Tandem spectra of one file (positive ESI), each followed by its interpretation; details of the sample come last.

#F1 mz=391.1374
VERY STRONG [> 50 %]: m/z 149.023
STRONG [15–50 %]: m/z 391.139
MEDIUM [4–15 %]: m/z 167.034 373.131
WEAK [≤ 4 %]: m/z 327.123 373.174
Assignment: Tentative formulas, best first: C19H20N4NaO4+ (score 0.11, explains 72%). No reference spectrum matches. Observed at 3.7 min.

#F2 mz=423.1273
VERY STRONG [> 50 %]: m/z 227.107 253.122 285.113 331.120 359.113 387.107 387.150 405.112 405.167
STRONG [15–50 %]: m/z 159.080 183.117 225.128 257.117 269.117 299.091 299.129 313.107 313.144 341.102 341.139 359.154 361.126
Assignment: Neutral losses: 2 H2O to 387.107. No formula scored well. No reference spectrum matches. Observed at 3.8 min.

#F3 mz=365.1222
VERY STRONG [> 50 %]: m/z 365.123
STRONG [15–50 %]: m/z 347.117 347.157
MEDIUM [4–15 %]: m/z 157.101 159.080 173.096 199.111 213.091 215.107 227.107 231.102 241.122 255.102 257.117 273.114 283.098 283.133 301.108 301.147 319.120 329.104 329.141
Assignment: Tentative composition C18H21O8+. Estimated probability 0.85. Observed at 3.7 min.
Annotated peaks: 365.123 = precursor | 257.117 = C16H17O3+ | 255.102 = C16H15O3+ | 241.122 = C16H17O2+ | 231.102 = C14H15O3+ | 227.107 = C15H15O2+ | 215.107 = C14H15O2+ | 213.091 = C14H13O2+ | 199.111 = C14H15O+ | 173.096 = C12H13O+ | 159.080 = C11H11O+ | 157.101 = C12H13+

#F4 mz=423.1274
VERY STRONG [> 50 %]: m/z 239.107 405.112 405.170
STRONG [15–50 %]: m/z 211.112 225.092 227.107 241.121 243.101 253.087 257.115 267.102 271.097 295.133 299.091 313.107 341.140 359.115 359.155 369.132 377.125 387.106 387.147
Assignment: Neutral losses: 2 H2O to 387.106. No formula scored well. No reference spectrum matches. Observed at 3.7 min.

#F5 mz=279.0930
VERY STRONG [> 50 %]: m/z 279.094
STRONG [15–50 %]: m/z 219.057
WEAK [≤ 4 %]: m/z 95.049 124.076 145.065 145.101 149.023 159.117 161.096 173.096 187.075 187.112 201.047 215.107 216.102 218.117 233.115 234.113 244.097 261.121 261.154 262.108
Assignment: Tentative composition C18H16OP+. Observed at 3.6 min.

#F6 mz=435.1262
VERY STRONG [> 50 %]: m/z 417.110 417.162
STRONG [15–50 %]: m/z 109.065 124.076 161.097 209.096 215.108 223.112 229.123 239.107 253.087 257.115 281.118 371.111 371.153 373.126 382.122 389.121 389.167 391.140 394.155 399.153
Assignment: Neutral losses: CH2O2 to 389.121, CH2O2 + H2O to 371.111. Small ions: 124.076 C7H10NO+, 109.065 C7H9O+. No formula scored well. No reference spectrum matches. Observed at 3.7 min.

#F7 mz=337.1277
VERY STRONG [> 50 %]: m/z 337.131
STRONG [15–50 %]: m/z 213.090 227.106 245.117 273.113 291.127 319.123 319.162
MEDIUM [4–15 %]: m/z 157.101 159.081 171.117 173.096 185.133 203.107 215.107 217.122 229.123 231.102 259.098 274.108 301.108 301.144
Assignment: Neutral losses: 2 H2O to 301.108. Small ions: 171.117 C13H15+, 157.101 C12H13+. No formula scored well. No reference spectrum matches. Observed at 3.8 min.

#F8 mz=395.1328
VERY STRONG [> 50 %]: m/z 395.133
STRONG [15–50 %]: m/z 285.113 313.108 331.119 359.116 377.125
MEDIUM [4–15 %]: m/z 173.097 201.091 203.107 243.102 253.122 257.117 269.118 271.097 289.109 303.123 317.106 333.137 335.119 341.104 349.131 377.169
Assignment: C19H23O9+; most likely C19H22O9 as [M+H]+. No structure assigned. Estimated probability 0.92. Observed at 3.7 min.
Annotated peaks: 395.133 = precursor | 313.108 = C18H17O5+ loss of CH6O4 | 303.123 = C17H19O5+ loss of C2H4O4 | 285.113 = C17H17O4+ | 271.097 = C16H15O4+ | 257.117 = C16H17O3+ | 253.122 = C17H17O2+ | 243.102 = C15H15O3+ | 203.107 = C13H15O2+ | 201.091 = C13H13O2+ | 173.097 = C12H13O+

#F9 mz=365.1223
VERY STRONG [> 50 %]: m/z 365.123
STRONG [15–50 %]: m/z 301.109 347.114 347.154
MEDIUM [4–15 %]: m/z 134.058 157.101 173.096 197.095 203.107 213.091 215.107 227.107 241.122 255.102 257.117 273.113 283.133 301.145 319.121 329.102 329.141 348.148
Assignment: Tentative composition C18H21O8+. Estimated probability 0.85. Observed at 3.8 min.
Annotated peaks: 365.123 = precursor | 347.114 = C18H19O7+ loss of H2O | 329.102 = C18H17O6+ loss of 2 H2O | 273.113 = C16H17O4+ loss of C2H4O4 | 257.117 = C16H17O3+ | 255.102 = C16H15O3+ | 241.122 = C16H17O2+ | 227.107 = C15H15O2+ | 215.107 = C14H15O2+ | 213.091 = C14H13O2+ | 203.107 = C13H15O2+ | 197.095 = C14H13O+ | 173.096 = C12H13O+ | 157.101 = C12H13+

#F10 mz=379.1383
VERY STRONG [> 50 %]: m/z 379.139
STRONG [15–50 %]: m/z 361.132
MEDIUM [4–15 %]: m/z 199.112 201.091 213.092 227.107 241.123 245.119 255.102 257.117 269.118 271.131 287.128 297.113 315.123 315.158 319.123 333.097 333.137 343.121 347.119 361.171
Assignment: C19H23O8+; most likely C19H22O8 as [M+H]+. No structure assigned. Estimated probability 0.83. Observed at 3.9 min.
Annotated peaks: 379.139 = precursor | 333.097 = C17H17O7+ loss of C2H6O | 315.123 = C18H19O5+ loss of CH2O2 + H2O | 297.113 = C18H17O4+ loss of CH6O4 | 287.128 = C17H19O4+ loss of C2H4O4 | 269.118 = C17H17O3+ | 257.117 = C16H17O3+ | 255.102 = C16H15O3+ | 241.123 = C16H17O2+ | 227.107 = C15H15O2+ | 213.092 = C14H13O2+ | 201.091 = C13H13O2+ | 199.112 = C14H15O+

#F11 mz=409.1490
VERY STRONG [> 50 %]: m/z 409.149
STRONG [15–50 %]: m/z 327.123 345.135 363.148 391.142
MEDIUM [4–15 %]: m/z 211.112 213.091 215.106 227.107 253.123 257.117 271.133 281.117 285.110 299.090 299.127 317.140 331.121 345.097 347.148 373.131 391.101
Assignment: C20H25O9+; most likely C20H24O9 as [M+H]+. No structure assigned. Estimated probability 0.95. Observed at 3.8 min.
Annotated peaks: 409.149 = precursor | 347.148 = C19H23O6+ loss of CH2O3 | 345.097 = C18H17O7+ loss of C2H8O2 | 327.123 = C19H19O5+ loss of CH6O4 | 299.127 = C18H19O4+ | 281.117 = C18H17O3+ | 271.133 = C17H19O3+ | 257.117 = C16H17O3+ | 253.123 = C17H17O2+ | 227.107 = C15H15O2+ | 215.106 = C14H15O2+ | 213.091 = C14H13O2+ | 211.112 = C15H15O+

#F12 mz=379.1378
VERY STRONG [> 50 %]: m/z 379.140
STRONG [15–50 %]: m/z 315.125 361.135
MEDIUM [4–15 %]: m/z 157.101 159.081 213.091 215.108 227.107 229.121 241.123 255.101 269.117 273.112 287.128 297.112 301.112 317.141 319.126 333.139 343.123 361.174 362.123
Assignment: Composition C19H23O8+; not identified further. A better scan would help confirm this. Observed at 3.7 min.

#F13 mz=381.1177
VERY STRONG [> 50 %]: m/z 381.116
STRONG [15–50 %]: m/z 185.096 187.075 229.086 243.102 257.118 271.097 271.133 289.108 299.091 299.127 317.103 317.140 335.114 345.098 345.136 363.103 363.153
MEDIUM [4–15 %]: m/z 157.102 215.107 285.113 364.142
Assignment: Tentative composition C18H21O9+. Estimated probability 0.58. Observed at 3.7 min.
Annotated peaks: 381.116 = precursor | 345.098 = C18H17O7+ loss of 2 H2O | 317.103 = C17H17O6+ loss of CH2O2 + H2O | 299.091 = C17H15O5+ loss of CH6O4 | 289.108 = C16H17O5+ loss of C2H4O4 | 285.113 = C17H17O4+ loss of CH4O5 | 271.097 = C16H15O4+ | 257.118 = C16H17O3+ | 243.102 = C15H15O3+ | 229.086 = C14H13O3+ | 215.107 = C14H15O2+ | 187.075 = C12H11O2+ | 185.096 = C13H13O+ | 157.102 = C12H13+

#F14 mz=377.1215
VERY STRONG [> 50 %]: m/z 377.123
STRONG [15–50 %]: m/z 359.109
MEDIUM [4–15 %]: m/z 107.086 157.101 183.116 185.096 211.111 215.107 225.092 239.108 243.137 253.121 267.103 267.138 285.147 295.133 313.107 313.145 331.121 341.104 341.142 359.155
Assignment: Small ions: 157.101 C12H13+, 107.086 C8H11+. No formula scored well. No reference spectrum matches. Observed at 3.8 min.

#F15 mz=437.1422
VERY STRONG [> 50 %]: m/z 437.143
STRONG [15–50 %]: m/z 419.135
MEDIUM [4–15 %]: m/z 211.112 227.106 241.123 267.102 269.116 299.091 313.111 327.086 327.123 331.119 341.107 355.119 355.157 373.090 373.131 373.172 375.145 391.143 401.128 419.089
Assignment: No formula scored well. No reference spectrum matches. Observed at 3.7 min.

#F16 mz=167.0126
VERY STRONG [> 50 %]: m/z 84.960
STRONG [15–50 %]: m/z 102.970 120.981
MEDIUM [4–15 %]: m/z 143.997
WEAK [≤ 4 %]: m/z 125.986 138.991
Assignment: Reads as inorganic or metal-containing ion. Estimated probability 0.80. Observed at 3.8 min.

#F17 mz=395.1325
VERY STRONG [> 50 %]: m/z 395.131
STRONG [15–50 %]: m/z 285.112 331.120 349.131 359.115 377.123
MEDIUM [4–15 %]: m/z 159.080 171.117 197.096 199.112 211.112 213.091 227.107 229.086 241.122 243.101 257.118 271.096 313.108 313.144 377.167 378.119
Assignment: Neutral losses: H2O to 377.123. Small ions: 171.117 C13H15+. No formula scored well. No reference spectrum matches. Observed at 3.6 min.

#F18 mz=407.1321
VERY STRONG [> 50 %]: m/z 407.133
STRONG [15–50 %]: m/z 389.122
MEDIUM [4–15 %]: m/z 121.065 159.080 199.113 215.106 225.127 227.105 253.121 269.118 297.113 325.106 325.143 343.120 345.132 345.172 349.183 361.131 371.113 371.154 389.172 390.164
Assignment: Neutral losses: H2O to 389.122. Small ions: 121.065 C8H9O+. No formula scored well. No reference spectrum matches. Observed at 3.7 min.

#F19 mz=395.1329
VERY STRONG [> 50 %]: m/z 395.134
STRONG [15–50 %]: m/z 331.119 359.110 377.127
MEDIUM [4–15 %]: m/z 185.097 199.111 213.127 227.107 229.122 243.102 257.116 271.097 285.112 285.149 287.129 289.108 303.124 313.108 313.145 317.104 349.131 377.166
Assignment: Tentative composition C19H23O9+. A better scan would help confirm this. Estimated probability 0.76. Observed at 3.8 min.
Annotated peaks: 395.134 = precursor | 331.119 = C18H19O6+ loss of CH2O2 + H2O | 313.108 = C18H17O5+ loss of CH6O4 | 289.108 = C16H17O5+ | 285.112 = C17H17O4+ | 271.097 = C16H15O4+ | 243.102 = C15H15O3+ | 229.122 = C15H17O2+ | 227.107 = C15H15O2+ | 213.127 = C15H17O+ | 199.111 = C14H15O+ | 185.097 = C13H13O+

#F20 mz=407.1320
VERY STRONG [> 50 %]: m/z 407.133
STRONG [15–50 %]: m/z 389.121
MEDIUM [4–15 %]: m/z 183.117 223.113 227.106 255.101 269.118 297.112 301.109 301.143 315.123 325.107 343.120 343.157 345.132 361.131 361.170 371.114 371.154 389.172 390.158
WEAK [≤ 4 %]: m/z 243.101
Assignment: Probably not a sample metabolite as such: calcium adduct ion, CaC18H27N2O4S+. Estimated probability 0.73. Observed at 3.9 min.

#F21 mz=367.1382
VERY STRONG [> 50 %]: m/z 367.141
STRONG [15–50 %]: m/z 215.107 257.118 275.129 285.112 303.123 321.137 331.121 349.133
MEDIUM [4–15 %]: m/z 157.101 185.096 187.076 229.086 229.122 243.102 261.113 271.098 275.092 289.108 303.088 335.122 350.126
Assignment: Neutral losses: CH2O2 + H2O to 303.123, C6H12O6 to 187.076. Small ions: 157.101 C12H13+. No formula scored well. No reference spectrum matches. Observed at 3.7 min.

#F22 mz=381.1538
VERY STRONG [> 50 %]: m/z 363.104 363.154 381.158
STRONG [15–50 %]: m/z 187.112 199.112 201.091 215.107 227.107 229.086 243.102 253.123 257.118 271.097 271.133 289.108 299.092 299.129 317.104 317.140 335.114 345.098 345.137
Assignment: Neutral losses: C6H12O6 to 201.091. No formula scored well. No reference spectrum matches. Observed at 3.8 min.

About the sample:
Source given for the study: environmental samples
Mass spectrometer: Q Exactive
Study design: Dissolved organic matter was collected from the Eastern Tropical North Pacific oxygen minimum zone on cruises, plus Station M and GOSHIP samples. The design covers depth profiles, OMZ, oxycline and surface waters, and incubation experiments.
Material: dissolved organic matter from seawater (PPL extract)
Extract: solid phase extraction (PPL), methanol
Method: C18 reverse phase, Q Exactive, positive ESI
Study: Lab ETNP 2017 and 2018
